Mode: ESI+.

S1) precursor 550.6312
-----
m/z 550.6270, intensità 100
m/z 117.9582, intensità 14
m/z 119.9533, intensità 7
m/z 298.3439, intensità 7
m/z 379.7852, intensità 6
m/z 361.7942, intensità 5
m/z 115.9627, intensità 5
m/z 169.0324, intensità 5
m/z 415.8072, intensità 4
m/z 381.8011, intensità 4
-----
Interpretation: Likely inorganic or metal-containing ion. Retention 11.8 min.

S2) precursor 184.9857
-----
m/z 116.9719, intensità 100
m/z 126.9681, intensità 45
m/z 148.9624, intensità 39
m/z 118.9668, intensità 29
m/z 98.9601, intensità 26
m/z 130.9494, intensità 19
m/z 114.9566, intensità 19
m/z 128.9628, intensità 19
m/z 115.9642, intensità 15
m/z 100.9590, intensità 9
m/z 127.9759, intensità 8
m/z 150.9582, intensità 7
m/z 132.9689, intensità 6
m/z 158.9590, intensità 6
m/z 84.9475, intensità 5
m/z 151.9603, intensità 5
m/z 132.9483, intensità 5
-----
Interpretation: Likely inorganic or metal-containing ion. Retention 11.9 min.

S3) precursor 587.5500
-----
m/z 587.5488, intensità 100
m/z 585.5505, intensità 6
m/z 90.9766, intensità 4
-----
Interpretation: Likely inorganic or metal-containing ion. A better scan would help confirm this. Retention 12.1 min.

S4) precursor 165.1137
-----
m/z 124.0866, intensità 100 C6H10N3+
m/z 83.0613, intensità 21 C4H7N2+
m/z 107.0602, intensità 14 C6H7N2+
m/z 147.0916, intensità 13
m/z 125.0838, intensità 13
m/z 121.0871, intensità 13
m/z 136.1115, intensità 10
m/z 148.0843, intensità 10
m/z 120.0828, intensità 10
m/z 109.0770, intensità 8
m/z 149.0919, intensità 8
m/z 122.0951, intensità 8
m/z 123.0900, intensità 8
m/z 165.1148, intensità 7 C8H13N4+ (precursor)
m/z 135.1026, intensità 5
m/z 84.0617, intensità 5
m/z 163.0983, intensità 5
m/z 95.0606, intensità 5 C5H7N2+
-----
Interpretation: The ion is C8H13N4+. A better scan would help confirm this. Retention 12.2 min.

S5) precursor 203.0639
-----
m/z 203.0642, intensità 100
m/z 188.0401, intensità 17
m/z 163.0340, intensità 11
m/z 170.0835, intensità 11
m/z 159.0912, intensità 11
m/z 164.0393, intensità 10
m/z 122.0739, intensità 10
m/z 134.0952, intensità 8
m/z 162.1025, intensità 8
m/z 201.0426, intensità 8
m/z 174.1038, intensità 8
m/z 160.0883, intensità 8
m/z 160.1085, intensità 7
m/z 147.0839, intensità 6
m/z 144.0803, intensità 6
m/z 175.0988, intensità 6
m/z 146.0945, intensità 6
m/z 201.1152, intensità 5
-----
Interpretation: Likely formula C11H10N2S ([M+H]+, ion C11H11N2S+). Retention 12.2 min.

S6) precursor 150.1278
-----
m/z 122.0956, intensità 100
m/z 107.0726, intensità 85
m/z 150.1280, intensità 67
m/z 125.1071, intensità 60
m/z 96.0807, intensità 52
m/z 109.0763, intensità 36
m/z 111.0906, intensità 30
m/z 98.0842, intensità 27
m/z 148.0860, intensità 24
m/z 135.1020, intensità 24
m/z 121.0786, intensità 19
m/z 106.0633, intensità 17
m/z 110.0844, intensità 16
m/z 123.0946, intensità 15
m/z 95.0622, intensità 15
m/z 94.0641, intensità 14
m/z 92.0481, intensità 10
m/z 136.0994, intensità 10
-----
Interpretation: The ion is C10H16N+. A better scan would help confirm this. Retention 12.2 min.

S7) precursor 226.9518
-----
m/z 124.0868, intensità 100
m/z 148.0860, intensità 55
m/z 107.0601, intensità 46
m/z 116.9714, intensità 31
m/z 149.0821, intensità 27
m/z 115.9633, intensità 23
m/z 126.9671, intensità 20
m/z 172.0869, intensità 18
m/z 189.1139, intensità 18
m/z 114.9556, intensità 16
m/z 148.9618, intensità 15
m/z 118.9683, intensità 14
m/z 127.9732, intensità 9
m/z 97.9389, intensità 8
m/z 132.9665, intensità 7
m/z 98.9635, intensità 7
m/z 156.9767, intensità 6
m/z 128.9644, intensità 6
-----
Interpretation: Likely inorganic or metal-containing ion. A better scan would help confirm this. Retention 12.2 min.

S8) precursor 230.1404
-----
m/z 230.1400, intensità 100 C12H16N5+ (precursor)
m/z 124.0873, intensità 50 C6H10N3+
m/z 148.0882, intensità 26
m/z 107.0600, intensità 26 C6H7N2+
m/z 149.0834, intensità 18
m/z 118.9674, intensità 11
m/z 189.1130, intensità 10 C10H13N4+
m/z 172.0874, intensità 8 C10H10N3+
m/z 128.9627, intensità 8
m/z 150.9554, intensità 8
m/z 119.9743, intensità 5
m/z 120.9660, intensità 5
m/z 116.9516, intensità 4
m/z 213.1099, intensità 4
m/z 125.0913, intensità 4
m/z 66.0325, intensità 3
m/z 150.0859, intensità 3
m/z 134.9623, intensità 3
-----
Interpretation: Ion formula probably C12H16N5+. A better scan would help confirm this. Retention 12.3 min.

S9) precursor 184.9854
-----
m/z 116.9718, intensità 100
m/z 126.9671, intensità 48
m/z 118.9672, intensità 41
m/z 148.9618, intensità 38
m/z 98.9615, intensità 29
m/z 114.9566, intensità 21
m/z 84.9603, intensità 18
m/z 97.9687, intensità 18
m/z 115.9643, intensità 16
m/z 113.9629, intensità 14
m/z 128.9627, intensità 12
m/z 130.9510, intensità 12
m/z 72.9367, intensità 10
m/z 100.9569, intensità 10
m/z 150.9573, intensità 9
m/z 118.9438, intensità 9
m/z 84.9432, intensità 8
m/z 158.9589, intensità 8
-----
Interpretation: Likely inorganic or metal-containing ion. Retention 12.3 min.

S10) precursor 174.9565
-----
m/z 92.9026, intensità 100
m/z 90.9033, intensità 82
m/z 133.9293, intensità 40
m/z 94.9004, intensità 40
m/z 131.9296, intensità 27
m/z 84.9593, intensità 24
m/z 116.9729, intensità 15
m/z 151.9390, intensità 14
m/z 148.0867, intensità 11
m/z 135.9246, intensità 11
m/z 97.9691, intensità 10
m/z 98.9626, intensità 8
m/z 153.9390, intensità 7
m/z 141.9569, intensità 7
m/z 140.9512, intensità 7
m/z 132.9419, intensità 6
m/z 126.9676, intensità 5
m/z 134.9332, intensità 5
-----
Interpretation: Likely inorganic or metal-containing ion. Retention 12.3 min.

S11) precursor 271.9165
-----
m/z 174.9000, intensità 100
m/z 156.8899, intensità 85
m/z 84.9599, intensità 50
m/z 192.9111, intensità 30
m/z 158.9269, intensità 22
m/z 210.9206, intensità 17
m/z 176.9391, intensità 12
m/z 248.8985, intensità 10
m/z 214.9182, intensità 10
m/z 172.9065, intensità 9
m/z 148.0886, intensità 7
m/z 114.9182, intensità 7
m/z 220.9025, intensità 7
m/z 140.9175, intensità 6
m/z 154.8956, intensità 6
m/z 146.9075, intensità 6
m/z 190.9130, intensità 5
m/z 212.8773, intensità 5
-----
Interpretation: Likely inorganic or metal-containing ion. Retention 12.4 min.

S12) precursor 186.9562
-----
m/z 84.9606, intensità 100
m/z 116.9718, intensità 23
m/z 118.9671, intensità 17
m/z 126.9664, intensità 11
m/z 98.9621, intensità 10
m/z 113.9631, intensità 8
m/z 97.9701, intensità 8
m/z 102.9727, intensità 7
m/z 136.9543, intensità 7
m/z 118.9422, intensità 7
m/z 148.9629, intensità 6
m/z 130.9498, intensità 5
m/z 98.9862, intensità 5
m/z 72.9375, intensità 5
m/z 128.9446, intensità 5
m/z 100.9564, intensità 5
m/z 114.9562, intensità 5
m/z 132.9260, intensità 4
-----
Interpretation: Likely inorganic or metal-containing ion. Retention 12.5 min.

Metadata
Organism or sample type: Acinonyx jubatus
Instrument: maXis
Study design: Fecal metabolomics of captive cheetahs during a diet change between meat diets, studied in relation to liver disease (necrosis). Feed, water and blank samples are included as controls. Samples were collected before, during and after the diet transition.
Health: unhealthy
Method: C18 positive ESI maXis
Time: Day 15
Material: feces
Dataset: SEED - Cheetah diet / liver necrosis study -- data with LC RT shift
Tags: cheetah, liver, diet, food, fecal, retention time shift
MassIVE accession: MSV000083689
